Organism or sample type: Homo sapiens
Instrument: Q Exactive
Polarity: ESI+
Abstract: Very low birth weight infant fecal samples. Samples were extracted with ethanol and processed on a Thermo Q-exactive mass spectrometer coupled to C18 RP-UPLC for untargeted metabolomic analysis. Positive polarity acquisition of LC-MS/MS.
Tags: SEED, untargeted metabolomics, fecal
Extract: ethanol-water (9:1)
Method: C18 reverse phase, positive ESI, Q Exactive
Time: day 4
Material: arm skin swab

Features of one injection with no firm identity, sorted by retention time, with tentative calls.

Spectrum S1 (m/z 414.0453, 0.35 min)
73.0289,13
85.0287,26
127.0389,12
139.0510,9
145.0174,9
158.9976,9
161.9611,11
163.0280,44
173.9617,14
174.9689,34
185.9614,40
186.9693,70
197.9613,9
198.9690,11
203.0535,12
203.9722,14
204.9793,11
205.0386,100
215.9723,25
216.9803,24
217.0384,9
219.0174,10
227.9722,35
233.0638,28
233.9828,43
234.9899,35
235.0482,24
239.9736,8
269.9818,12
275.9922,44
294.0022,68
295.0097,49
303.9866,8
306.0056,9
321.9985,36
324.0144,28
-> Likely inorganic or metal-containing ion.

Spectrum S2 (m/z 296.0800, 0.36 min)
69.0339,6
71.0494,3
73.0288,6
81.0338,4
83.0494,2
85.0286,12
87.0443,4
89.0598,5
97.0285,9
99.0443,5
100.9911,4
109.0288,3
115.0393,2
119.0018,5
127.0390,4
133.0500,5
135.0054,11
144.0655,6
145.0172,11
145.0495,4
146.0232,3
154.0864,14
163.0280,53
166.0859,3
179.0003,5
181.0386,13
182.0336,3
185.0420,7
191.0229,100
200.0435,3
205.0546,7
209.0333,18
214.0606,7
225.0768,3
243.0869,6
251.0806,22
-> Low-mass fragments fit 144.0655 C6H10NO3+, 99.0443 C5H7O2+, 85.0286 C4H5O2+, 73.0288 C3H5O2+, 69.0339 C4H5O+. Formula: undetermined. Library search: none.

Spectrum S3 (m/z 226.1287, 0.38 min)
57.0341,5 [C3H5O+]
61.0289,8 [C2H5O2+]
69.0338,9 [C4H5O+]
70.0656,4
71.0130,4 [C3H3O2+]
73.0287,11 [C3H5O2+]
81.0337,7 [C5H5O+]
85.0286,81 [C4H5O2+]
86.0320,5
87.0442,9 [C4H7O2+]
91.0390,13 [C3H7O3+]
93.0700,4 [C7H9+]
95.0494,3
97.0285,22 [C5H5O2+]
99.0442,7 [C5H7O2+]
107.0496,3
109.0286,6 [C6H5O2+]
115.0391,9 [C5H7O3+]
121.0649,10
127.0391,29 [C6H7O3+ (loss of C2H13NO3)]
131.0488,4
133.0496,6 [C5H9O4+ (loss of C3H11NO2)]
137.0599,7 [C8H9O2+ (loss of H11NO4)]
140.0339,4
145.0497,49 [C6H9O4+ (loss of C2H11NO2)]
146.0527,3
149.0598,18
154.0532,5
155.0707,3
159.0440,6
163.0605,10 [C6H11O5+ (loss of C2H9NO)]
167.0704,100
177.0546,37
195.0767,9
208.0594,4
209.0796,10
-> Likely formula C8H16O6 ([M+NH4]+, ion C8H20NO6+).
Candidates for C8H16O6 [M+NH4]+, with the chance of each: Eleutheroside C, CCOC1OC(CO)C(O)C(O)C1O: 0.49 | not listed: 0.51

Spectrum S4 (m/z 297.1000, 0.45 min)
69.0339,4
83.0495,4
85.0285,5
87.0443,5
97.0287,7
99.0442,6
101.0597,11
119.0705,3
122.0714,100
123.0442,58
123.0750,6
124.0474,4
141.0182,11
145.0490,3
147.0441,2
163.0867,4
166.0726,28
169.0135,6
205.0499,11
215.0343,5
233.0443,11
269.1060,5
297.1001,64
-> Low-mass fragments fit 97.0287 C5H5O2+, 87.0443 C4H7O2+, 85.0285 C4H5O2+. Formula: undetermined. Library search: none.

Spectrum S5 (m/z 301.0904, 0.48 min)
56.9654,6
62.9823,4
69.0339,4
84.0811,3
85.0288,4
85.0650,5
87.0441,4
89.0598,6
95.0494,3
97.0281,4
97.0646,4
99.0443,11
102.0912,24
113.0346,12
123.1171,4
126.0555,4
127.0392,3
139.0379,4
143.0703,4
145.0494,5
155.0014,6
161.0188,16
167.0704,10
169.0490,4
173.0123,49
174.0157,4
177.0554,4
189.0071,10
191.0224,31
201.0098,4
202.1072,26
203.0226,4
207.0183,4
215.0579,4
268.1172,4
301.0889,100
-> Likely metal adduct ion.

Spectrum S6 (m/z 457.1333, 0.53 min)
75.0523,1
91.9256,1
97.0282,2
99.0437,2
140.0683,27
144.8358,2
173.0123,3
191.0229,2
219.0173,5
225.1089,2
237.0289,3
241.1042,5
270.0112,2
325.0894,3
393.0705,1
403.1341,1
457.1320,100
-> Ion formula C18H26NaO12+; adduct and structure open. Another ion of the same compound would help confirm this.

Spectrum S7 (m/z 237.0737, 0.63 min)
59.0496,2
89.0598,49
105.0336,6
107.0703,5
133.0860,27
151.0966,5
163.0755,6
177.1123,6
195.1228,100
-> Tentative composition C10H14NaO5+. Another ion of the same compound would help confirm this. Much of the strong signal is not assigned to this ion.

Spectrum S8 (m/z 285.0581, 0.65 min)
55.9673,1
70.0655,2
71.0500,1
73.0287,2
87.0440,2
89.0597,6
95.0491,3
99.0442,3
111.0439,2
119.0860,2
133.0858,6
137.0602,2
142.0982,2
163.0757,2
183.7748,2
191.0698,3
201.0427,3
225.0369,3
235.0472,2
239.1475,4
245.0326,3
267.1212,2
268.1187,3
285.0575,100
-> Mass differences fit C2H4O2 to 225.0369. Low-mass fragments fit 89.0597 C4H9O2+, 87.0440 C4H7O2+, 73.0287 C3H5O2+, 71.0500 C4H7O+, 70.0655 C4H8N+. Possible markers: 89.0597 (polyethylene glycol unit), 70.0655 (proline immonium). Formula: undetermined. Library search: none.

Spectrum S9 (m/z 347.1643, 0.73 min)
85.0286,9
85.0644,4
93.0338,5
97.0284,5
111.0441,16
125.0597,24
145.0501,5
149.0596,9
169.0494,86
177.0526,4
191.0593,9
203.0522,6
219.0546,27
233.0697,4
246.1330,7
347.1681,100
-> Low-mass fragments fit 93.0338 C6H5O+, 85.0286 C4H5O2+. Formula: undetermined. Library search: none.

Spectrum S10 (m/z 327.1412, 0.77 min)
56.9655,4
84.8745,3
89.0598,23 [C4H9O2+]
98.9841,6
103.0751,12 [C5H11O2+]
113.0589,4 [C6H9O2+]
133.0861,15 [C6H13O3+]
163.0937,4
173.0137,3
174.8110,4
187.0280,18
205.0385,6
205.0576,3
270.2744,4
283.1732,4
309.1299,7 [C14H22NaO6+ (loss of H2O)]
327.1400,100 [C14H24NaO7+ (precursor)]
-> Tentative composition C14H24NaO7+. This spectrum alone may not be enough to confirm it.

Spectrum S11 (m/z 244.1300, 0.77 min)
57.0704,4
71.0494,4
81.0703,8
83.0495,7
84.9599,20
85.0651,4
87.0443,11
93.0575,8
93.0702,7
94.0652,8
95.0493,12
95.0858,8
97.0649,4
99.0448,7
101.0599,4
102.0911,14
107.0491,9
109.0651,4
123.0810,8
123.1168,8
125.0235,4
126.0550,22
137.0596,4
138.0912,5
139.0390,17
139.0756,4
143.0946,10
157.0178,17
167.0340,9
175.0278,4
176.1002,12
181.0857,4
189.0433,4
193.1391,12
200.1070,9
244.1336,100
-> Low-mass fragments fit 125.0235 C6H5O3+, 123.1168 C9H15+, 123.0810 C8H11O+, 109.0651 C7H9O+, 101.0599 C5H9O2+, 99.0448 C5H7O2+, 95.0858 C7H11+, 94.0652 C6H8N+, 93.0702 C7H9+, 87.0443 C4H7O2+, 85.0651 C5H9O+, 83.0495 C5H7O+, 81.0703 C6H9+, 71.0494 C4H7O+, 57.0704 C4H9+. Formula: undetermined. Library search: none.

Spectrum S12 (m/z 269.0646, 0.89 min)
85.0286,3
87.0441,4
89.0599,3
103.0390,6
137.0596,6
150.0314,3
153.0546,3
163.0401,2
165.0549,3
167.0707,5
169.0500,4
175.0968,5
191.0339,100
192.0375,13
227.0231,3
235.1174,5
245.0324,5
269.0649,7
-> Low-mass fragments fit 103.0390 C4H7O3+. Ranked ion formulas (unconfirmed): C12H13O7+ 0.49. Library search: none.

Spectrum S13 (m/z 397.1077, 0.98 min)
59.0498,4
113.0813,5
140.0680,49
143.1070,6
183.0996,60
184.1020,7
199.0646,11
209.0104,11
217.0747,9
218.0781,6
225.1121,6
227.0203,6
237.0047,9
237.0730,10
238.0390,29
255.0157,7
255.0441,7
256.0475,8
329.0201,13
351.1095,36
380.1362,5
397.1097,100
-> Low-mass fragments fit 143.1070 C8H15O2+, 59.0498 C3H7O+. Formula: undetermined. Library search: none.

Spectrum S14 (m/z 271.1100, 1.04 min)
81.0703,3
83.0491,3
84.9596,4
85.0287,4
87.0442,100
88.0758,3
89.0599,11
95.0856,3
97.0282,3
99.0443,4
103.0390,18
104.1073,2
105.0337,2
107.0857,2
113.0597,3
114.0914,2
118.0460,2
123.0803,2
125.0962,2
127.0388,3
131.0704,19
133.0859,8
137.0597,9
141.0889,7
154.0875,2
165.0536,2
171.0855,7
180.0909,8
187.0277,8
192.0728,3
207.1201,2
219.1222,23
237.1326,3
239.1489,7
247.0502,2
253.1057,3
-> Low-mass fragments fit 103.0390 C4H7O3+, 89.0599 C4H9O2+, 87.0442 C4H7O2+. Ranked ion formulas (unconfirmed): C13H20O4P+ 0.13. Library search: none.

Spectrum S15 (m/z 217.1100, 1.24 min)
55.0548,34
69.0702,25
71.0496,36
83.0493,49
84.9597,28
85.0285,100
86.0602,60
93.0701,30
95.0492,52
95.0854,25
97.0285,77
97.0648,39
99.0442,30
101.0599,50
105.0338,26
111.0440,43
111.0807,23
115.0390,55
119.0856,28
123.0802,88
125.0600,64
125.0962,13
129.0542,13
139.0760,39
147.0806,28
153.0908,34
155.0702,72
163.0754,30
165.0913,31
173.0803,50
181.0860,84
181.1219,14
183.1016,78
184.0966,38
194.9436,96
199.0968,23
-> Low-mass fragments fit 111.0807 C7H11O+, 95.0854 C7H11+, 93.0701 C7H9+, 86.0602 C4H8NO+, 83.0493 C5H7O+, 71.0496 C4H7O+, 69.0702 C5H9+, 55.0548 C4H7+. Formula: undetermined. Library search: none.

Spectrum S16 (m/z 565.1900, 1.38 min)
54.0091,6
89.9265,6
147.0424,7 [C7H8NaO2+]
154.0617,6
185.0414,10 [C6H10NaO5+]
205.0471,100 [C9H10NaO4+]
205.0836,48 [C10H14NaO3+]
208.7843,8
309.1061,11
324.7621,7
383.0924,11
403.1369,43 [C19H24NaO8+]
429.3439,7
454.2943,7
565.1879,92 [C25H34NaO13+ (precursor)]
-> Tentative composition C25H34NaO13+.
